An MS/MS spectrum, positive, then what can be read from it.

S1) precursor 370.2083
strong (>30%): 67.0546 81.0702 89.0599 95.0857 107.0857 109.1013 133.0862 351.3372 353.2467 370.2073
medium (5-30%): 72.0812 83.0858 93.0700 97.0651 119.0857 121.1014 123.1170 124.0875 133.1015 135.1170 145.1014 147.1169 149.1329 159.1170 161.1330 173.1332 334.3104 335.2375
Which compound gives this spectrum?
Low-mass fragments fit 161.1330 C12H17+, 159.1170 C12H15+, 149.1329 C11H17+, 147.1169 C11H15+, 145.1014 C11H13+, 135.1170 C10H15+, 133.1015 C10H13+, 133.0862 C6H13O3+, 123.1170 C9H15+, 121.1014 C9H13+, 119.0857 C9H11+, 109.1013 C8H13+, 107.0857 C8H11+, 97.0651 C6H9O+, 95.0857 C7H11+, 93.0700 C7H9+, 89.0599 C4H9O2+, 83.0858 C6H11+, 81.0702 C6H9+, 72.0812 C4H10N+, 67.0546 C5H7+. Possible markers: 133.0862 (polyethylene glycol unit), 89.0599 (polyethylene glycol unit). Candidate ion formulas, none certain: C15H32NO9+, score 0.17. Retention 4.5 min.

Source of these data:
Source: Mus musculus
Acquired on: QExactive
Time: 1 week
Material: feces
Strain: DBA/2J
Dataset: Mouse Paroxetine administration
Keywords: fecal metabolome, paroxetine, mouse
Repository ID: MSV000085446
